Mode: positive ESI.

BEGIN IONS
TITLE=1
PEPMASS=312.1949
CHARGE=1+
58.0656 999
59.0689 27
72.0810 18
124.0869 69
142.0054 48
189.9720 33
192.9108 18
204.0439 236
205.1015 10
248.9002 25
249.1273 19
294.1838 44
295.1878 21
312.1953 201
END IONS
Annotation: Ion C20H26NO2+, likely [M+H]+ of C20H25NO2; structure open. Confidence 0.86. RT = 2.9 min.
Assigned peaks: 58.0656: C3H8N+; 294.1838: C20H24NO+ (loss of H2O); 312.1953: C20H26NO2+ precursor

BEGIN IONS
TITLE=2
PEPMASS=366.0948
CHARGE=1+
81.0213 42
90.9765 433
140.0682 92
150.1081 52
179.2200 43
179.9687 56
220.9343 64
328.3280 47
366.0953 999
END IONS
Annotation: Best ion formula, uncertain: C18H17NNaO6+. This ion alone may not settle the call. RT = 3.0 min

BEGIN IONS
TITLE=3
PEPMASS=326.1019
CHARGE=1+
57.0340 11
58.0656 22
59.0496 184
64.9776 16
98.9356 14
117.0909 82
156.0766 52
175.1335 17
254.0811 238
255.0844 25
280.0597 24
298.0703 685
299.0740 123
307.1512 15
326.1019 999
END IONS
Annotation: Ion C18H16NO5+, likely [M+H]+ of C18H15NO5; structure open. Confidence 0.80. RT = 2.9 min.
Assigned peaks: 59.0496: C3H7O+; 254.0811: C15H12NO3+ (loss of C3H4O2); 298.0703: C16H12NO5+ (loss of C2H4); 326.1019: C18H16NO5+ precursor

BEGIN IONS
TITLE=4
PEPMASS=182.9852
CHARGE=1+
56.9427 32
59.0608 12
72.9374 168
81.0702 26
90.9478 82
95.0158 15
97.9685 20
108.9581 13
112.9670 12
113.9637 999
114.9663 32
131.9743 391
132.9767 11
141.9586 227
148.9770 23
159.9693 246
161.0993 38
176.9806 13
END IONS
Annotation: Reads as inorganic or metal-containing ion. Confidence 0.80. RT = 3.0 min

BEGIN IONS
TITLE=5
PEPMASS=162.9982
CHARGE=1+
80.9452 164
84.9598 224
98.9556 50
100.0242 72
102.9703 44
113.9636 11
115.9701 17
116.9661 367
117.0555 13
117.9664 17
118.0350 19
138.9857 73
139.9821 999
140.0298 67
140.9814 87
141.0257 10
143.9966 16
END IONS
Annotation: Reads as inorganic or metal-containing ion. Confidence 0.80. RT = 2.9 min

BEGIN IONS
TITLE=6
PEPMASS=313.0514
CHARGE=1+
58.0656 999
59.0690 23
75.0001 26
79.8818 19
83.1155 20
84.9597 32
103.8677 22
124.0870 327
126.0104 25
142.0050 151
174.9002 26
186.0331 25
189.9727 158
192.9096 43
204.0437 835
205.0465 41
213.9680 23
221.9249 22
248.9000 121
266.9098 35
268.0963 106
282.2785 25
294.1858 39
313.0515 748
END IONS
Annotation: Ion C12H14ClN4O2S+, likely [M+H]+ of C12H13ClN4O2S; structure open. This scan alone may not settle the call. Confidence 0.80. RT = 2.9 min.
Possible structures for C12H13ClN4O2S [M+H]+ (probability): Cc1cc(C)nc(NS(=O)(=O)c2ccc(N)c(Cl)c2)n1: 38%; Cc1cc(C)nc(NS(=O)(=O)c2ccc(N)cc2Cl)n1: 12%; Cc1cc(C)nc(NS(=O)(=O)c2ccc(NCl)cc2)n1: 3%; not listed: 47%
Assigned peaks: 58.0656: C3H8N+; 124.0870: C6H10N3+; 142.0050: C6H5ClNO+; 189.9727: C6H5ClNO2S+; 204.0437: C11H9ClN2+•; 313.0515: C12H14ClN4O2S+ precursor

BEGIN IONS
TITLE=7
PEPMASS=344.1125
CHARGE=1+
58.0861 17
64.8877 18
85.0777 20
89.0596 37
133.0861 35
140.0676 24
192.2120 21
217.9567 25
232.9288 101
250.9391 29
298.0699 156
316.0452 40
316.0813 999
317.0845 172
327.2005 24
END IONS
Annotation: Ion C18H18NO6+, likely [M+H]+ of C18H17NO6; structure open. This scan alone may not settle the call. Confidence 0.72. RT = 3.0 min.
Assigned peaks: 298.0699: C16H12NO5+ (loss of C2H6O); 316.0813: C16H14NO6+ (loss of C2H4)

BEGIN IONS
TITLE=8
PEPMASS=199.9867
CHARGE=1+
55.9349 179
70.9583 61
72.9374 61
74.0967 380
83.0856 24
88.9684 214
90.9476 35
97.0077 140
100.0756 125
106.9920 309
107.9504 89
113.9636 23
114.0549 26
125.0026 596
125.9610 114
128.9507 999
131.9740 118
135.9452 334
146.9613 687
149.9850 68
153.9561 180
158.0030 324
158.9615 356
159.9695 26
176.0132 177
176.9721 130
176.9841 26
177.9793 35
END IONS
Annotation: Reads as inorganic or metal-containing ion. Confidence 0.80. RT = 2.9 min

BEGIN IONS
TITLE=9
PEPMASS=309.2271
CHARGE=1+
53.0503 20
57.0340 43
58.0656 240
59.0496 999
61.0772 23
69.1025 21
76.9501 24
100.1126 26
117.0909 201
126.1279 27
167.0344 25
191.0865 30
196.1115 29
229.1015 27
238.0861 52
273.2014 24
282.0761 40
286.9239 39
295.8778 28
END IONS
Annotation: Tentatively PPG (5), CC(O)COC(C)COC(C)COC(C)COC(C)CO (C15H32O6, [M+H]+). This scan alone may not settle the call. Confidence 0.70. RT = 2.9 min.
Possible structures for C15H32O6 [M+H]+ (probability): PPG (5), CC(O)COC(C)COC(C)COC(C)COC(C)CO: 70%; not listed: 30%
Assigned peaks: 57.0340: C3H5O+; 59.0496: C3H7O+; 117.0909: C6H13O2+

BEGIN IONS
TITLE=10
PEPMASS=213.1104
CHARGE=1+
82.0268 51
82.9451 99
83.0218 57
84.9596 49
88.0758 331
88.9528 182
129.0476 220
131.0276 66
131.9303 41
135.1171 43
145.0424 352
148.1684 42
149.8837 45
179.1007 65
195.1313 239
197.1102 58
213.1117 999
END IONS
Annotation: Best ion formula, uncertain: C11H17O4+. This scan alone may not settle the call. RT = 2.9 min

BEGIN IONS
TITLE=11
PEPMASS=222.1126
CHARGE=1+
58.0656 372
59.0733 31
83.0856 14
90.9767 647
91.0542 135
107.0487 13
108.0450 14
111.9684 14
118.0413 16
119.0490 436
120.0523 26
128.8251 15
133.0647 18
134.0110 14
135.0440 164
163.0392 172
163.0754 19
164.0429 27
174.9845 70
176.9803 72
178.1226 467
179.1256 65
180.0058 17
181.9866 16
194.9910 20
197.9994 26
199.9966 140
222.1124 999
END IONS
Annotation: Composition C12H16NO3+; not identified further. Confidence 1.00. RT = 2.9 min.
Possible structures for C12H16NO3 [M]+ (probability): C[N+](C)(C)CC(=O)c1ccc(C(=O)O)cc1 (in silico): 9%; C[N+](C)(C)C(C(=O)O)C(=O)c1ccccc1 (in silico): 7%; not listed: 84%
Assigned peaks: 58.0656: C3H8N+; 91.0542: C7H7+; 119.0490: C8H7O+; 135.0440: C8H7O2+ (loss of C4H9NO); 163.0392: C9H7O3+ (loss of C3H9N); 178.1226: C11H16NO+ (loss of CO2); 222.1124: C12H16NO3+ precursor

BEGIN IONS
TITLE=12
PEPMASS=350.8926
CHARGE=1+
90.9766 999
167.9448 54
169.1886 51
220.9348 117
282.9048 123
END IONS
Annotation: Reads as inorganic or metal-containing ion. Confidence 0.80. RT = 2.9 min

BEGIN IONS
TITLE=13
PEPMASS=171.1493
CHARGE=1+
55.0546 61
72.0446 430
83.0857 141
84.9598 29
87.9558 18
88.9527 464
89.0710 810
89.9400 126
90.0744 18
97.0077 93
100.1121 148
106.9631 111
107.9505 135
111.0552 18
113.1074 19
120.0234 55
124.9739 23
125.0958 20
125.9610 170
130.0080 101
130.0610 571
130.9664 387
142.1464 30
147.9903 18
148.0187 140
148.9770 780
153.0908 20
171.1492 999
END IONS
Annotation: Ion C9H19N2O+, likely [M+H]+ of C9H18N2O; structure open. Much of the strong signal is not assigned to this ion. RT = 2.9 min

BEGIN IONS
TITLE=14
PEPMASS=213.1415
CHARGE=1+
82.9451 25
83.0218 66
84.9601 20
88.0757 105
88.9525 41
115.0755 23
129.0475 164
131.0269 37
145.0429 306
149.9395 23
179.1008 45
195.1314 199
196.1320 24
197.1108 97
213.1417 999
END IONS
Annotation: Precursor loses H2O to 195.1314. No confident formula. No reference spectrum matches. RT = 3.0 min

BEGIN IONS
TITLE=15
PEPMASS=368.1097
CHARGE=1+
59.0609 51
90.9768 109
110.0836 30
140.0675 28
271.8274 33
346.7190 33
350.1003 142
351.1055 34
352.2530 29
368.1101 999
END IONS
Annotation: Composition C18H19NNaO6+; not identified further. This ion alone may not settle the call. RT = 3.1 min

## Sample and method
Organism or sample type: Mus musculus
MS platform: Q Exactive
Study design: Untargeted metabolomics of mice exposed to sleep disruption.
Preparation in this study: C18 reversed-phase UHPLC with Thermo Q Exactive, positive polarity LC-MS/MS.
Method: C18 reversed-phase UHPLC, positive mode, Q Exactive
Strain: C57BL/6N
Run type: standard
Material: standard mix
Project: ONR MouseStudy
Keywords: Sleep disruption
Repository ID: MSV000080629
